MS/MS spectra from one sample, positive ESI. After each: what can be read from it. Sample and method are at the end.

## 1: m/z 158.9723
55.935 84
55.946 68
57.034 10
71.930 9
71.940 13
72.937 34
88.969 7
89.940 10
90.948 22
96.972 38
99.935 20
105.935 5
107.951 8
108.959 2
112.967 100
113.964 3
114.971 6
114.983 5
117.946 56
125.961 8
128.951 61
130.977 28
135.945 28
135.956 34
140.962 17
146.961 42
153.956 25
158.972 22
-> Likely inorganic or metal-containing ion. (p = 0.80). Elutes at 64 s.

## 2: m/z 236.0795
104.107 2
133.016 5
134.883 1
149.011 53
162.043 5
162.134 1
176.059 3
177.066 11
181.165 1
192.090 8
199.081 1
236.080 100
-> [M+K]+ of C9H15N3O2; best candidate, uncertain: Hercynine, C[N+](C)(C)C(Cc1cnc[nH]1)C(=O)[O-]. This ion alone may not settle the call. (p = 0.62). Elutes at 72 s.
Peak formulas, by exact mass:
  133.016 C5H6KN2+
  149.011 C5H6KN2O+ (C4H9NO lost)
  162.043 C6H9KN3+ (C3H6O2 lost)
  176.059 C7H11KN3+ (C2H4O2 lost)
  192.090 C8H15KN3+ (CO2 lost)
  236.080 C9H15KN3O2+ (precursor)

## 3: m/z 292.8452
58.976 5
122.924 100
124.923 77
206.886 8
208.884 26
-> Likely inorganic or metal-containing ion. (p = 0.80). Elutes at 73 s.

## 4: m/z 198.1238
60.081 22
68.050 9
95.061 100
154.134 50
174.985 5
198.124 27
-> [M+H]+ of C9H15N3O2, probably Hercynine, C[N+](C)(C)C(Cc1cnc[nH]1)C(=O)[O-]. Likely class: Carboxylic acids and derivatives. (p = 0.71). Elutes at 74 s.
Peak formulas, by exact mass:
  60.081 C3H10N+ protonated trimethylamine
  68.050 C4H6N+
  95.061 C5H7N2+
  154.134 C8H16N3+ (CO2 lost)
  198.124 C9H16N3O2+ (precursor)
Possible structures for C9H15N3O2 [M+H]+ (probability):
  Hercynine, C[N+](C)(C)C(Cc1cnc[nH]1)C(=O)[O-] (0.71)
  not listed (0.29)

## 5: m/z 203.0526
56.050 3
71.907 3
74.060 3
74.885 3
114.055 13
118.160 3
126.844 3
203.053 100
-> Ion formula probably C6H12NaO6+. This scan alone may not settle the call. Elutes at 77 s.

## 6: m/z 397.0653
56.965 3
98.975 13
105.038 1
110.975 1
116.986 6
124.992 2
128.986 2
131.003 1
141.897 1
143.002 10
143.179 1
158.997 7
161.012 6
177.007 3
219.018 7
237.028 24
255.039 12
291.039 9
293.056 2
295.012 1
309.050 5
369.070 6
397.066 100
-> Reads as calcium adduct ion (CaC12H21O12+). (p = 0.77). Elutes at 77 s.

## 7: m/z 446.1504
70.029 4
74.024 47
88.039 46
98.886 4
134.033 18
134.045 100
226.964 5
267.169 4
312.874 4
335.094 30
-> Fragments with one fitting formula: 88.039 C3H6NO2+, 74.024 C2H4NO2+. Elutes at 80 s.

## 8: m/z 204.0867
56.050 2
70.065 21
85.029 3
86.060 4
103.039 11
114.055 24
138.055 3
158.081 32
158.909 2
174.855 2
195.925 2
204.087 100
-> [M+H]+ of C8H13NO5; best candidate, uncertain: 1-(3-carboxy-3-hydroxypropyl)azetidine-2-carboxylic acid, O=C(O)C(O)CCN1CCC1C(=O)O. Likely class: Carboxylic acids and derivatives. (p = 0.58). Elutes at 84 s.
Peak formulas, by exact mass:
  56.050 C3H6N+
  70.065 C4H8N+
  85.029 C4H5O2+
  86.060 C4H8NO+
  103.039 C4H7O3+
  114.055 C5H8NO2+ (C3H6O3 lost)
  138.055 C7H8NO2+ (CH6O3 lost)
  158.081 C7H12NO3+ (CH2O2 lost)
  204.087 C8H14NO5+ (precursor)
Possible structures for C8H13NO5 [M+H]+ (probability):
  1-(3-carboxy-3-hydroxypropyl)azetidine-2-carboxylic acid, O=C(O)C(O)CCN1CCC1C(=O)O (0.58)
  2-hydroxy-4-(4-hydroxy-2-oxopyrrolidin-1-yl)butanoic acid, O=C(O)C(O)CCN1CC(O)CC1=O (0.03)
  not listed (0.39)

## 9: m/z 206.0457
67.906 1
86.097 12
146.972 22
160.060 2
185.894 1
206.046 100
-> Likely formula C5H13NO4S ([M+Na]+, ion C5H13NNaO4S+). (p = 0.70). Elutes at 85 s.
Peak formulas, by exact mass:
  86.097 C5H12N+
  146.972 C2H4NaO4S+ (C3H9N lost)
  206.046 C5H13NNaO4S+ (precursor)
Possible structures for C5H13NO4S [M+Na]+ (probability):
  choline sulfate, C[N+](C)(C)CCOS(=O)(=O)[O-] (0.18)
  not listed (0.82)

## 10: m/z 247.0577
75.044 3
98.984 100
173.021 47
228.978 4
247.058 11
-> [M+H]+ of C6H15O8P, probably glycero-3-phospho-(1'-glycerol), O=P(O)(OCC(O)CO)OCC(O)CO. (p = 0.72). Elutes at 86 s.
Peak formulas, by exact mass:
  98.984 H4O4P+
  173.021 C3H10O6P+ (C3H6O2 lost)
  247.058 C6H16O8P+ (precursor)
Possible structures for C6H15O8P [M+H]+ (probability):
  glycero-3-phospho-(1'-glycerol), O=P(O)(OCC(O)CO)OCC(O)CO (0.72)
  O=P(O)(OCC(O)CO)OC(CO)CO (0.04)
  not listed (0.24)

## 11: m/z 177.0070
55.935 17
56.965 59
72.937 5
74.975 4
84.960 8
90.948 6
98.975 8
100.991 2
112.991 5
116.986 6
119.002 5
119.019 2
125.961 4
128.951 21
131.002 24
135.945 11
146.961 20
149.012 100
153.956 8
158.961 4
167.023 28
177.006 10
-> Likely metal adduct ion. (p = 0.85). Elutes at 87 s.

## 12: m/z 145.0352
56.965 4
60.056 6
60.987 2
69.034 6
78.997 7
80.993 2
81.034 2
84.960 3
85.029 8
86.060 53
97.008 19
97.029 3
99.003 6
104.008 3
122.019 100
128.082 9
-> Fragments with one fitting formula: 85.029 C4H5O2+, 69.034 C4H5O+. Elutes at 88 s.

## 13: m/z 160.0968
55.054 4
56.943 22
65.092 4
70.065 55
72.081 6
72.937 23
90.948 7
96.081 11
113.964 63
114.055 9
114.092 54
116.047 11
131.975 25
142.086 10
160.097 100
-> Likely formula C7H13NO3 ([M+H]+, ion C7H14NO3+). (p = 0.89). Elutes at 88 s.
Peak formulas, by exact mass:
  55.054 C4H7+
  70.065 C4H8N+ (C3H6O3 lost)
  72.081 C4H10N+ (C3H4O3 lost)
  96.081 C6H10N+ (CH2O2 + H2O lost)
  114.055 C5H8NO2+ (C2H6O lost)
  114.092 C6H12NO+ (CH2O2 lost)
  142.086 C7H12NO2+ (H2O lost)
  160.097 C7H14NO3+ (precursor)
Possible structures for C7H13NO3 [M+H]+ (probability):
  Medicanine, O=C(O)C1CCN1CCCO (0.42)
  1-(2-hydroxyethyl)pyrrolidine-2-carboxylic acid, O=C(O)C1CCCN1CCO (0.06)
  1-(1-hydroxyethyl)pyrrolidine-2-carboxylic acid, CC(O)N1CCCC1C(=O)O (0.05)
  not listed (0.47)

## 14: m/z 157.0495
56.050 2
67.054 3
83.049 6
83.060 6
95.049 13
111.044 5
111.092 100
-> Composition C7H9O4+; not identified further. May be an in-source fragment. Some main peaks are unassigned, so the spectrum may be mixed. Elutes at 89 s.

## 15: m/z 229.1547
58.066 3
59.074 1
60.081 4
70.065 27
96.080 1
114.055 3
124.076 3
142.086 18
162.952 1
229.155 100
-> Tentatively Tmap, CC(C(=O)N1CCCC1C(=O)[O-])[N+](C)(C)C or a related isomer (C11H21N2O3, [M]+). (p = 0.51). Elutes at 92 s.
Peak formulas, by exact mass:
  58.066 C3H8N+
  60.081 C3H10N+
  70.065 C4H8N+
  114.055 C5H8NO2+
  124.076 C7H10NO+
  142.086 C7H12NO2+ (C4H9NO lost)
  229.155 C11H21N2O3+ (precursor)
Possible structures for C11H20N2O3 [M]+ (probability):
  Tmap, CC(C(=O)N1CCCC1C(=O)[O-])[N+](C)(C)C (0.45)
  not listed (0.55)

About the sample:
Organism or sample type: Camellia sinensis
MS platform: Thermo Q-Exactive Focus
Preparation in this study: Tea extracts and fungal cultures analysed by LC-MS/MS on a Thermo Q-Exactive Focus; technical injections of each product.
This injection: treatment: Tian-jian tea; material: dark tea leaves; factory: Hunan Baishaxi Tea Factory Co. Ltd; time: 1 years storage
Title: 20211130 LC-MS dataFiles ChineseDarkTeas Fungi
